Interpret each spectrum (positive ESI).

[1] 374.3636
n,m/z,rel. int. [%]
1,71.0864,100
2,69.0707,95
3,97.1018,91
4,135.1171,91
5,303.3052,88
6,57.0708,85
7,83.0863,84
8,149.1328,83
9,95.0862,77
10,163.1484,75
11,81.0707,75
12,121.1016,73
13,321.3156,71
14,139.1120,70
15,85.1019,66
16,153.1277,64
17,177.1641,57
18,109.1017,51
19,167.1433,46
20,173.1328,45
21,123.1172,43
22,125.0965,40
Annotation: By mass alone: 163.1484 C12H19+, 149.1328 C11H17+, 125.0965 C8H13O+, 123.1172 C9H15+, 121.1016 C9H13+, 109.1017 C8H13+, 97.1018 C7H13+, 95.0862 C7H11+, 85.1019 C6H13+, 83.0863 C6H11+, 81.0707 C6H9+, 71.0864 C5H11+, 69.0707 C5H9+, 57.0708 C4H9+. RT = 3093 s

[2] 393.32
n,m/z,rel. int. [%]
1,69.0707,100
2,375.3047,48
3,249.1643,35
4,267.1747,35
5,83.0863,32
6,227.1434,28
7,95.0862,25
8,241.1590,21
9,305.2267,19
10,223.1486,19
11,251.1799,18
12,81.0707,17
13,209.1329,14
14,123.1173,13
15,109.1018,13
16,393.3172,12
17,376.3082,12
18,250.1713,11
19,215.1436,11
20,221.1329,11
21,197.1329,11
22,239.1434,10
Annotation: By mass alone: 123.1173 C9H15+, 109.1018 C8H13+, 95.0862 C7H11+, 83.0863 C6H11+, 81.0707 C6H9+, 69.0707 C5H9+. RT = 3094 s

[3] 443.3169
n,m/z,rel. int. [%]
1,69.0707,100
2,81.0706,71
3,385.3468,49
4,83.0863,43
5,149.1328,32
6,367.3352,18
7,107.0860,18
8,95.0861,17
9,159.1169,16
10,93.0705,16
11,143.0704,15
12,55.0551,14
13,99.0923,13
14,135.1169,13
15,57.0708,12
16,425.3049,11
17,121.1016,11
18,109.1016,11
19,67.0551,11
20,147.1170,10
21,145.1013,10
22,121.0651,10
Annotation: By mass alone: 159.1169 C12H15+, 149.1328 C11H17+, 147.1170 C11H15+, 145.1013 C11H13+, 121.1016 C9H13+, 109.1016 C8H13+, 107.0860 C8H11+, 99.0923 C5H11N2+, 95.0861 C7H11+, 93.0705 C7H9+, 83.0863 C6H11+, 81.0706 C6H9+, 69.0707 C5H9+, 67.0551 C5H7+, 57.0708 C4H9+, 55.0551 C4H7+. RT = 3094 s

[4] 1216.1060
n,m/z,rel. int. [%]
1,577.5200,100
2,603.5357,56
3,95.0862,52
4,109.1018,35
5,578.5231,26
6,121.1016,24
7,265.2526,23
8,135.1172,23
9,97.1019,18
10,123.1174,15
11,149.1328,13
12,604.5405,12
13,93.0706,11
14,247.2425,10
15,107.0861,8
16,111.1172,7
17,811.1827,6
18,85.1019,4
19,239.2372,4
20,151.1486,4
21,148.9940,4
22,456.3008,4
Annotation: By mass alone: 149.1328 C11H17+, 123.1174 C9H15+, 121.1016 C9H13+, 111.1172 C8H15+, 109.1018 C8H13+, 107.0861 C8H11+, 97.1019 C7H13+, 95.0862 C7H11+, 93.0706 C7H9+. RT = 3098 s

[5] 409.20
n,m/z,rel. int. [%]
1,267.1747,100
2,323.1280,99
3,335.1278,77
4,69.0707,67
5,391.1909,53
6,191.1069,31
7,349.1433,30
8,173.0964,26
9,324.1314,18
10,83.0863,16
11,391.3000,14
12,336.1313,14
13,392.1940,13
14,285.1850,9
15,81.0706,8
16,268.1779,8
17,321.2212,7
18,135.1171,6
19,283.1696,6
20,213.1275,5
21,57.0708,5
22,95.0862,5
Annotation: By mass alone: 95.0862 C7H11+, 83.0863 C6H11+, 81.0706 C6H9+, 69.0707 C5H9+, 57.0708 C4H9+. RT = 3098 s

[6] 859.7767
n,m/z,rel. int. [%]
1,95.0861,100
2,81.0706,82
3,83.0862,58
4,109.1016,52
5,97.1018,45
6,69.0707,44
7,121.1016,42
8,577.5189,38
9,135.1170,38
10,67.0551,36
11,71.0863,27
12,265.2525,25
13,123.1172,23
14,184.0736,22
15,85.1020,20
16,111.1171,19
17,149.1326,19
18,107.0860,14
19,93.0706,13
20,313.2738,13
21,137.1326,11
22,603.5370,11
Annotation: By mass alone: 149.1326 C11H17+, 137.1326 C10H17+, 123.1172 C9H15+, 121.1016 C9H13+, 111.1171 C8H15+, 109.1016 C8H13+, 107.0860 C8H11+, 97.1018 C7H13+, 95.0861 C7H11+, 93.0706 C7H9+, 85.1020 C6H13+, 83.0862 C6H11+, 81.0706 C6H9+, 71.0863 C5H11+, 69.0707 C5H9+, 67.0551 C5H7+. RT = 3101 s

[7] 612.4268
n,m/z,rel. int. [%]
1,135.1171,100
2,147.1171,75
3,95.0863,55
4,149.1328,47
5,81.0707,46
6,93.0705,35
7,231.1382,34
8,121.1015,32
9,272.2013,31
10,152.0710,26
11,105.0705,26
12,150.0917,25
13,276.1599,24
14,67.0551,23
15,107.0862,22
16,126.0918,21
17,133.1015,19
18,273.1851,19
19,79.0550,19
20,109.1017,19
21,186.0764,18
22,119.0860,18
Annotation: By mass alone: 149.1328 C11H17+, 147.1171 C11H15+, 133.1015 C10H13+, 126.0918 C7H12NO+, 121.1015 C9H13+, 119.0860 C9H11+, 109.1017 C8H13+, 107.0862 C8H11+, 105.0705 C8H9+, 95.0863 C7H11+, 93.0705 C7H9+, 81.0707 C6H9+, 79.0550 C6H7+, 67.0551 C5H7+. RT = 3103 s

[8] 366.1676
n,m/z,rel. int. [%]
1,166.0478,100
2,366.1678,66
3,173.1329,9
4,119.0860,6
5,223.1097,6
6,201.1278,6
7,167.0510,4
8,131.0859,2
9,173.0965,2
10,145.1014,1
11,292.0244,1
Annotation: By mass alone: 119.0860 C9H11+. RT = 3103 s

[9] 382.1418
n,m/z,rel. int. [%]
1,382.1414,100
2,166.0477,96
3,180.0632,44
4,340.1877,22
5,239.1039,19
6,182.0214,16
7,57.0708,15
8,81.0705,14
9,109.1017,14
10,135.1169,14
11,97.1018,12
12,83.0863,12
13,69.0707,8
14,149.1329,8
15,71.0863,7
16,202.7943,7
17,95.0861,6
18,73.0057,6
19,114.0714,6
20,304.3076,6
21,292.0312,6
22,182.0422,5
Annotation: By mass alone: 149.1329 C11H17+, 109.1017 C8H13+, 97.1018 C7H13+, 95.0861 C7H11+, 83.0863 C6H11+, 81.0705 C6H9+, 71.0863 C5H11+, 69.0707 C5H9+, 57.0708 C4H9+. RT = 3109 s

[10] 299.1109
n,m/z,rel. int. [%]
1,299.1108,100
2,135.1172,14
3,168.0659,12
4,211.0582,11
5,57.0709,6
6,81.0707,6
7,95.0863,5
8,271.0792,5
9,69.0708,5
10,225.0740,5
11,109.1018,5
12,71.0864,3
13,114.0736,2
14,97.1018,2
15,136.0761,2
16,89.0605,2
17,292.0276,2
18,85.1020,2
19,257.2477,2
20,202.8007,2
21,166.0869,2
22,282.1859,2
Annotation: By mass alone: 136.0761 C8H10NO+, 109.1018 C8H13+, 97.1018 C7H13+, 95.0863 C7H11+, 89.0605 C4H9O2+, 85.1020 C6H13+, 81.0707 C6H9+, 71.0864 C5H11+, 69.0708 C5H9+, 57.0709 C4H9+. RT = 3110 s

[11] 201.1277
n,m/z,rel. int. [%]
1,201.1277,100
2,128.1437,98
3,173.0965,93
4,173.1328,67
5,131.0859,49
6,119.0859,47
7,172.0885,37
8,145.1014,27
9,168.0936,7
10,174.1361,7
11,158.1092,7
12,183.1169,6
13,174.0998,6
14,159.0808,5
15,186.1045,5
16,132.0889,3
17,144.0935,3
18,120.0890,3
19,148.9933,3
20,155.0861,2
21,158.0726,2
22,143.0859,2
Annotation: By mass alone: 145.1014 C11H13+, 131.0859 C10H11+, 128.1437 C8H18N+, 119.0859 C9H11+. RT = 3110 s

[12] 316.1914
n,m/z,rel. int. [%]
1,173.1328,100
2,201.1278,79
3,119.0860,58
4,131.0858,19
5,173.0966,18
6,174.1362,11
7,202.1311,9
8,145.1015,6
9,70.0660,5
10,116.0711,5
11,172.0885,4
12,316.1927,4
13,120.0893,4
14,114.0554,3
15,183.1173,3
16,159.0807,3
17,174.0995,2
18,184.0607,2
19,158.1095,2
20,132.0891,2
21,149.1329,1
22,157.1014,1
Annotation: By mass alone: 145.1015 C11H13+, 131.0858 C10H11+, 119.0860 C9H11+, 70.0660 C4H8N+. RT = 3113 s

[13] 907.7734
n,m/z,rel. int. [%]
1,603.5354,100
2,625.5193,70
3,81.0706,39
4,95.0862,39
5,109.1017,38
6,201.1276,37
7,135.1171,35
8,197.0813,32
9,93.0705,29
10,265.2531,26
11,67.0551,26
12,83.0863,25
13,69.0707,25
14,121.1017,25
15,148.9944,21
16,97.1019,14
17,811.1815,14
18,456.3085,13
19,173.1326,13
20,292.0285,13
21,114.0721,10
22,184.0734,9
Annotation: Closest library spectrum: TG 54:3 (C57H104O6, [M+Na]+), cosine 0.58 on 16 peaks; too weak to name it. By mass alone: 121.1017 C9H13+, 109.1017 C8H13+, 97.1019 C7H13+, 95.0862 C7H11+, 93.0705 C7H9+, 83.0863 C6H11+, 81.0706 C6H9+, 69.0707 C5H9+, 67.0551 C5H7+. RT = 3116 s

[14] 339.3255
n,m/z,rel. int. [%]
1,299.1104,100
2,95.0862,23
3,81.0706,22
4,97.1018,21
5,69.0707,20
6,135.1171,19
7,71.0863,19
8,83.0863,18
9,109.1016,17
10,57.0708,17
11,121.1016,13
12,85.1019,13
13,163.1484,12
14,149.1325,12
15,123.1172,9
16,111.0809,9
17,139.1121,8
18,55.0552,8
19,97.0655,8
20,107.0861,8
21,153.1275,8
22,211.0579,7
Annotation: By mass alone: 123.1172 C9H15+, 121.1016 C9H13+, 111.0809 C7H11O+, 109.1016 C8H13+, 107.0861 C8H11+, 97.1018 C7H13+, 97.0655 C6H9O+, 95.0862 C7H11+, 85.1019 C6H13+, 83.0863 C6H11+, 81.0706 C6H9+, 71.0863 C5H11+, 69.0707 C5H9+, 57.0708 C4H9+, 55.0552 C4H7+. RT = 3122 s

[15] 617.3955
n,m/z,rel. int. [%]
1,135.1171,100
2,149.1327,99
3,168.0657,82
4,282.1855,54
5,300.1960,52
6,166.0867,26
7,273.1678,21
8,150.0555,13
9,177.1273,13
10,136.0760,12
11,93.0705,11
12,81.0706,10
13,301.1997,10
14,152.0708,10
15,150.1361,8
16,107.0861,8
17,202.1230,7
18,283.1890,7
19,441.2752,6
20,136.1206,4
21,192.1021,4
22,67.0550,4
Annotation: By mass alone: 149.1327 C11H17+, 107.0861 C8H11+, 93.0705 C7H9+, 81.0706 C6H9+. RT = 3122 s

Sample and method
Species: Aspergillus aculeatus
Acquired on: Q Exactive
Study design: Fungal artificial chromosome mass spectrometry (FAC-MS) study in which Aspergillus species extracts are used to detect metabolites from heterologously expressed biosynthetic gene clusters. Runs cover A. aculeatus, A. terreus and A. wentii, four each.
Study: FAC-MS A terreus
